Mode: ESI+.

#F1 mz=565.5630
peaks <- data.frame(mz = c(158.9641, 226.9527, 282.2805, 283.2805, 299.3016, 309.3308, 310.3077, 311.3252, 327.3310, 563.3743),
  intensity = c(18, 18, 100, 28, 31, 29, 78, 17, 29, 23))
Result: Ion formula probably C36H73N2O2+. This scan alone may not settle the call. Observed at 528 s.

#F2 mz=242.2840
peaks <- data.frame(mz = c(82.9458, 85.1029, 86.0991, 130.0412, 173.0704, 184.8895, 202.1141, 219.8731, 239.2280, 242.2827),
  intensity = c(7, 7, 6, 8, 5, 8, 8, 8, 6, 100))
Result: Ion formula probably C16H36N+. Observed at 522 s.

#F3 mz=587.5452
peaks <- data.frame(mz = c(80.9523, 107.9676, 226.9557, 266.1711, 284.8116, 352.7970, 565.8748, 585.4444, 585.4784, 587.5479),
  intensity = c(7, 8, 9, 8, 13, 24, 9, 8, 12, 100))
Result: Ion formula probably C36H72N2NaO2+. Another ion of the same compound would help confirm this. Observed at 525 s.

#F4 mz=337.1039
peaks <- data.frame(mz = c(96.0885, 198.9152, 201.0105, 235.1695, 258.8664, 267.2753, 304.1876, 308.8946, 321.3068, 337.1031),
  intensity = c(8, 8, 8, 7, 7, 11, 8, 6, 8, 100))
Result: Ion formula probably C18H18NaO5+. This scan alone may not settle the call. Observed at 512 s.

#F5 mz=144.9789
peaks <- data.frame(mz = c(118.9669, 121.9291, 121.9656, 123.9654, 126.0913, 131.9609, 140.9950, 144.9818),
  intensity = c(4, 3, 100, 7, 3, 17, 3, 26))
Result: Likely inorganic or metal-containing ion. This scan alone may not settle the call. Observed at 523 s.

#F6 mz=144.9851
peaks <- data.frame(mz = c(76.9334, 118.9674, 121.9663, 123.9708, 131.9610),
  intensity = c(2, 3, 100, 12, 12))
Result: Likely inorganic or metal-containing ion. This scan alone may not settle the call. Observed at 522 s.

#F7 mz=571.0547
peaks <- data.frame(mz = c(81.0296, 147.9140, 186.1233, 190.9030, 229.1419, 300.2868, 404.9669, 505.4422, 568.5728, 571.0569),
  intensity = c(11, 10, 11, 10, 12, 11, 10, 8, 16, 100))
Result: Likely inorganic or metal-containing ion. Observed at 518 s.

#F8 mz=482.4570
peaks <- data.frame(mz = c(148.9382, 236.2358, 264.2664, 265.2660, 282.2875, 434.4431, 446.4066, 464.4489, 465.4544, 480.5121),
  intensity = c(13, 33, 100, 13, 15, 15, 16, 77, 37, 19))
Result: Ion formula probably C30H60NO3+. Another ion of the same compound would help confirm this. Observed at 520 s.

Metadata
Organism: Homo sapiens
Mass spectrometer: impact
Sample: extract: ethanol-water (9:1); clinical group: healthy; time: day 6; material: feces; method: C18 reverse phase, ESI positive, Maxis Impact HD
Title: Malawi Legume Study
Tags: Stool, metabolomics
